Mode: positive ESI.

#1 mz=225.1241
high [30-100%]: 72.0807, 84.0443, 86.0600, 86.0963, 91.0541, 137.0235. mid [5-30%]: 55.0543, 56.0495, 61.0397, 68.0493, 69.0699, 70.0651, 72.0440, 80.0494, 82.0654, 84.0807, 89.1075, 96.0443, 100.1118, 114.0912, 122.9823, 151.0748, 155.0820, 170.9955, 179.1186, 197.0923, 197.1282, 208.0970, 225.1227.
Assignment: Tentative composition C11H17N2O3+. This spectrum alone may not be enough to confirm it. tR 38 s.
Assigned peaks: 225.1227 C11H17N2O3+ precursor; 208.0970 C11H14NO3+ loss of NH3; 197.1282 C10H17N2O2+ loss of CO; 197.0923 C9H13N2O3+ loss of C2H4; 179.1186 C10H15N2O+ loss of CH2O2; 155.0820 C7H11N2O2+ loss of C4H6O; 151.0748 C9H11O2+ loss of C2H6N2O; 137.0235 C7H5O3+ loss of C4H12N2; 114.0912 C6H12NO+; 100.1118 C6H14N+; 96.0443 C5H6NO+; 91.0541 C7H7+; 89.1075 C4H13N2+; 86.0963 C5H12N+; 86.0600 C4H8NO+; 84.0807 C5H10N+; 84.0443 C4H6NO+; 82.0654 C5H8N+; 80.0494 C5H6N+; 72.0807 C4H10N+; 72.0440 C3H6NO+; 70.0651 C4H8N+; 69.0699 C5H9+; 68.0493 C4H6N+; 56.0495 C3H6N+; 55.0543 C4H7+

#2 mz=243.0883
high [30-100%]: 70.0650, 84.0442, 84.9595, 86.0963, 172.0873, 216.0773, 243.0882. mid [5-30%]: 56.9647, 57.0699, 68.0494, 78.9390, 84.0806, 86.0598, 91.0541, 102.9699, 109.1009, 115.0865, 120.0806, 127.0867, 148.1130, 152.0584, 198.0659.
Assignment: Likely lumichrome, Cc1cc2nc3[nH]c(=O)[nH]c(=O)c3nc2cc1C (C12H10N4O2, [M+H]+). tR 42 s.

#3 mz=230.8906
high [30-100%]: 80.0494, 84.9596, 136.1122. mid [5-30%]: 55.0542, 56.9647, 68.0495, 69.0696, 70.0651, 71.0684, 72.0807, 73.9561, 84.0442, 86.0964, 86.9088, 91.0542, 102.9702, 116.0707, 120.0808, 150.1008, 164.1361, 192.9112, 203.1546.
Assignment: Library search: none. No confident formula. tR 43 s.

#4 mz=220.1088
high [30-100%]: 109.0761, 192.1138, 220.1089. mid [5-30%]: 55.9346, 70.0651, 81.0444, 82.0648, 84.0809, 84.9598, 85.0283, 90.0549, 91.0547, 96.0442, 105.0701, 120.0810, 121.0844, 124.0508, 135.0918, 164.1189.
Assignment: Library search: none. No confident formula. Precursor loses CO to 192.1138. Low-mass fragments fit 135.0918 C8H11N2+, 124.0508 C5H6N3O+, 120.0810 C8H10N+, 109.0761 C6H9N2+, 105.0701 C8H9+, 96.0442 C5H6NO+, 91.0547 C7H7+, 90.0549 C3H8NO2+, 85.0283 C4H5O2+, 84.0809 C5H10N+, 82.0648 C5H8N+, 81.0444 C4H5N2+, 70.0651 C4H8N+. Often a marker: 120.0810 (phenylalanine immonium); isomers are possible. tR 44 s.

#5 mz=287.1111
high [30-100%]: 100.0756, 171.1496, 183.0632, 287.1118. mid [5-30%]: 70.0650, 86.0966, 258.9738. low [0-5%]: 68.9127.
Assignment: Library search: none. No confident formula. Low-mass fragments fit 100.0756 C5H10NO+, 86.0966 C5H12N+, 70.0650 C4H8N+. tR 45 s.

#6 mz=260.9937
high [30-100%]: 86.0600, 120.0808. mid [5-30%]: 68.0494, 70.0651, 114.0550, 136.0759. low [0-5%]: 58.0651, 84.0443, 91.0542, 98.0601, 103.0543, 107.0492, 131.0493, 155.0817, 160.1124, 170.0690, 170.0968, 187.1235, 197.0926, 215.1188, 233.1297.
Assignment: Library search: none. No confident formula. tR 49 s.

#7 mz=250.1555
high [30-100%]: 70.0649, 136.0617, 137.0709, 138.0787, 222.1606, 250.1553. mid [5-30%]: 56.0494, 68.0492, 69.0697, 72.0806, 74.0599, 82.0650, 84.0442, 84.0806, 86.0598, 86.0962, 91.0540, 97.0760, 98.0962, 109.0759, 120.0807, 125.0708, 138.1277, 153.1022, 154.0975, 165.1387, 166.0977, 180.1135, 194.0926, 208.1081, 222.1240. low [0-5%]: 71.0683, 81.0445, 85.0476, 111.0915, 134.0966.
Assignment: Tentative composition C13H20N3O2+. tR 50 s.
Assigned peaks: 250.1553 C13H20N3O2+ precursor; 222.1606 C12H20N3O+ loss of CO; 222.1240 C11H16N3O2+ loss of C2H4; 208.1081 C10H14N3O2+ loss of C3H6; 194.0926 C9H12N3O2+ loss of C4H8; 180.1135 C9H14N3O+ loss of C4H6O; 166.0977 C8H12N3O+ loss of C5H8O; 165.1387 C10H17N2+ loss of C3H3NO2; 154.0975 C7H12N3O+ loss of C6H8O; 153.1022 C8H13N2O+ loss of C5H7NO; 138.1277 C9H16N+; 138.0787 C7H10N2O+•; 137.0709 C7H9N2O+; 134.0966 C9H12N+; 125.0708 C6H9N2O+; 120.0807 C8H10N+; 111.0915 C6H11N2+; 109.0759 C6H9N2+; 98.0962 C6H12N+; 97.0760 C5H9N2+; 91.0540 C7H7+; 86.0962 C5H12N+; 86.0598 C4H8NO+; 84.0806 C5H10N+; 84.0442 C4H6NO+; 82.0650 C5H8N+; 81.0445 C4H5N2+; 74.0599 C3H8NO+; 72.0806 C4H10N+; 70.0649 C4H8N+; 69.0697 C5H9+; 68.0492 C4H6N+; 56.0494 C3H6N+

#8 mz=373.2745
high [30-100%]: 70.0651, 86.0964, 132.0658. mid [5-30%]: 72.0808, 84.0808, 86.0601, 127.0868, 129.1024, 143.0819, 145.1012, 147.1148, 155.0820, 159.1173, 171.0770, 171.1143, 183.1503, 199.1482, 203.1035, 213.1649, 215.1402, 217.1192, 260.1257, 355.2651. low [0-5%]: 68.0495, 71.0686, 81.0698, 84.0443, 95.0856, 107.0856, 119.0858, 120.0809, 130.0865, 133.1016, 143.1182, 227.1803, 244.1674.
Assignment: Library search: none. No confident formula. Low-mass fragments fit 155.0820 C7H11N2O2+, 145.1012 C11H13+, 143.0819 C6H11N2O2+, 132.0658 C5H10NO3+, 129.1024 C6H13N2O+, 127.0868 C6H11N2O+, 86.0964 C5H12N+, 86.0601 C4H8NO+, 84.0808 C5H10N+, 72.0808 C4H10N+, 70.0651 C4H8N+. Often a marker: 86.0964 (leucine or isoleucine immonium), 70.0651 (proline immonium); isomers are possible. tR 50 s.

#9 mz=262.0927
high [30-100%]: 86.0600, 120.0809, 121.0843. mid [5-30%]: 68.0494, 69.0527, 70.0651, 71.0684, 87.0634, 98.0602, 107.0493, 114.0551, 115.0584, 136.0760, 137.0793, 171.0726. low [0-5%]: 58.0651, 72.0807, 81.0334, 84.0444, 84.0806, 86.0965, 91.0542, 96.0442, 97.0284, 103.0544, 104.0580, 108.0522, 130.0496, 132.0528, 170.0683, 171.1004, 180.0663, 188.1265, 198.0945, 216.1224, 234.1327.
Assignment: Tentative composition C10H16NO7+. tR 50 s.
Assigned peaks: 136.0760 C8H10NO+; 120.0809 C8H10N+; 114.0551 C5H8NO2+; 107.0493 C7H7O+; 98.0602 C5H8NO+; 91.0542 C7H7+; 86.0600 C4H8NO+; 84.0806 C5H10N+; 84.0444 C4H6NO+; 70.0651 C4H8N+; 68.0494 C4H6N+

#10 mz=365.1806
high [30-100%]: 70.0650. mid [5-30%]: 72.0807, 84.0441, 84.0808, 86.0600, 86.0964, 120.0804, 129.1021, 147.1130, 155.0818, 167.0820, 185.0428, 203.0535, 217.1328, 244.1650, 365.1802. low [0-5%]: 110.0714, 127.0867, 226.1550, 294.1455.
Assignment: [M+Na]+ of C15H26N4O5; a weak lead is Val-Pro-Gln, CC(C)C(N)C(=O)N1CCCC1C(=O)NC(CCC(N)=O)C(=O)O or something close to it. This ion alone may not settle the call. tR 51 s.
Assigned peaks: 365.1802 C15H26N4NaO5+ precursor; 294.1455 C14H20N3O4+ loss of CH6NNaO; 244.1650 C11H22N3O3+; 226.1550 C11H20N3O2+; 217.1328 C13H17N2O+; 203.0535 C7H8N4NaO2+; 167.0820 C8H11N2O2+; 155.0818 C7H11N2O2+; 147.1130 C6H15N2O2+; 129.1021 C6H13N2O+; 127.0867 C6H11N2O+; 120.0804 C8H10N+; 110.0714 C5H8N3+; 86.0964 C5H12N+; 86.0600 C4H8NO+; 84.0808 C5H10N+; 84.0441 C4H6NO+; 72.0807 C4H10N+; 70.0650 C4H8N+

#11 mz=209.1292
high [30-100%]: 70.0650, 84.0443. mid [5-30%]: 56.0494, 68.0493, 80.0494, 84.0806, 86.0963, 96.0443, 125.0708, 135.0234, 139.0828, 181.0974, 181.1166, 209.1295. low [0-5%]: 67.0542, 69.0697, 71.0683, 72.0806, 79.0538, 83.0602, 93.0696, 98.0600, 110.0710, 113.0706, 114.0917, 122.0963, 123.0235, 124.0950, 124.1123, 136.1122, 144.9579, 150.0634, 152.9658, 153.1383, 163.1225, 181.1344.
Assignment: Tentative composition C11H17N2O2+. tR 51 s.
Assigned peaks: 209.1295 C11H17N2O2+ precursor; 181.0974 C9H13N2O2+ loss of C2H4; 153.1383 C9H17N2+ loss of C2O2; 136.1122 C9H14N+ loss of C2H3NO2; 125.0708 C6H9N2O+ loss of C5H8O; 114.0917 C6H12NO+ loss of C5H5NO; 96.0443 C5H6NO+; 86.0963 C5H12N+; 84.0806 C5H10N+; 84.0443 C4H6NO+; 80.0494 C5H6N+; 70.0650 C4H8N+; 69.0697 C5H9+; 68.0493 C4H6N+; 56.0494 C3H6N+

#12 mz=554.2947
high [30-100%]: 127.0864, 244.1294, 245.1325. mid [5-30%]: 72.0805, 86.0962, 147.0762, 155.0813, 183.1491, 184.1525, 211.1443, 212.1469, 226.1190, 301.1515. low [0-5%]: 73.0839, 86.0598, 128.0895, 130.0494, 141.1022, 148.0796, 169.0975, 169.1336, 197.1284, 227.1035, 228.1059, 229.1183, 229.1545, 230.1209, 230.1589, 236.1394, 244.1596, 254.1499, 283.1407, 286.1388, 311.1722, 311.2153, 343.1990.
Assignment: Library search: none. No confident formula. Low-mass fragments fit 155.0813 C7H11N2O2+, 147.0762 C5H11N2O3+, 127.0864 C6H11N2O+, 86.0962 C5H12N+, 72.0805 C4H10N+. tR 51 s.

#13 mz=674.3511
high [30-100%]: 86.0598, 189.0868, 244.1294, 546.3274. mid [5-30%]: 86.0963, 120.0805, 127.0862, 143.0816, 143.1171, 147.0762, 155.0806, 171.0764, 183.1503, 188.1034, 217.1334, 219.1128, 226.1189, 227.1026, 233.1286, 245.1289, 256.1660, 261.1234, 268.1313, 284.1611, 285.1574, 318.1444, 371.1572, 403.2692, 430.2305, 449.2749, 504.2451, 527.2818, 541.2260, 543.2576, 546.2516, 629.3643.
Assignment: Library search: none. Candidate ion formulas, none certain: C31H52N3O13+ (92% of fragment height). Low-mass fragments fit 171.0764 C7H11N2O3+, 147.0762 C5H11N2O3+, 143.0816 C6H11N2O2+, 127.0862 C6H11N2O+, 120.0805 C8H10N+, 86.0963 C5H12N+, 86.0598 C4H8NO+. Often a marker: 120.0805 (phenylalanine immonium); isomers are possible. tR 52 s.

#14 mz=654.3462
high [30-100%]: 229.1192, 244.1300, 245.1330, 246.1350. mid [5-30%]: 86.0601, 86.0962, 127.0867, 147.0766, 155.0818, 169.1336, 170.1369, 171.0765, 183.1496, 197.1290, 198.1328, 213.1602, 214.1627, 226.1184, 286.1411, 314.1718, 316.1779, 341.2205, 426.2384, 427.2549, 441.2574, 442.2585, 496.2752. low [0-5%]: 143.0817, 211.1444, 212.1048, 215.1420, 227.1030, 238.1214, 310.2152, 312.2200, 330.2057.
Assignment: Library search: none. No confident formula. Low-mass fragments fit 171.0765 C7H11N2O3+, 169.1336 C9H17N2O+, 155.0818 C7H11N2O2+, 147.0766 C5H11N2O3+, 127.0867 C6H11N2O+, 86.0962 C5H12N+, 86.0601 C4H8NO+. tR 52 s.

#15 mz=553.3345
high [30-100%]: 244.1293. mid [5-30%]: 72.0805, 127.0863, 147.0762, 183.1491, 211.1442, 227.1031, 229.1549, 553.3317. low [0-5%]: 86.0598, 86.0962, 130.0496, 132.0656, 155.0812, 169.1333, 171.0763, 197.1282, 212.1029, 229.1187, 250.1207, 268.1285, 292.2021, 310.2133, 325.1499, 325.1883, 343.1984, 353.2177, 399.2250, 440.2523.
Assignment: [M+H]+ of C26H44N6O7; a weak lead is CC(C)CC(N)C(=O)N1CCCC1C(=O)NC(C(=O)N1CCCC1C(=O)NC(CCC(N)=O)C(=O)O)C(C)C or something close to it. tR 52 s.
Assigned peaks: 553.3317 C26H45N6O7+ precursor; 244.1293 C10H18N3O4+; 229.1549 C11H21N2O3+; 211.1442 C11H19N2O2+; 183.1491 C10H19N2O+; 147.0762 C5H11N2O3+; 127.0863 C6H11N2O+; 72.0805 C4H10N+
Chance of each structure for C26H44N6O7 [M+H]+: CC(C)CC(N)C(=O)N1CCCC1C(=O)NC(C(=O)N1CCCC1C(=O)NC(CCC(N)=O)C(=O)O)C(C)C, p=0.51; CCC(C)C(N)C(=O)N1CCCC1C(=O)NC(C(=O)N1CCCC1C(=O)NC(CCC(N)=O)C(=O)O)C(C)C (in silico), p=0.07; none of these, p=0.42

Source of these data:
MS platform: Orbitrap ID-X
This injection: method: Orbitrap ID-X LC-MS/MS; run type: blank
Data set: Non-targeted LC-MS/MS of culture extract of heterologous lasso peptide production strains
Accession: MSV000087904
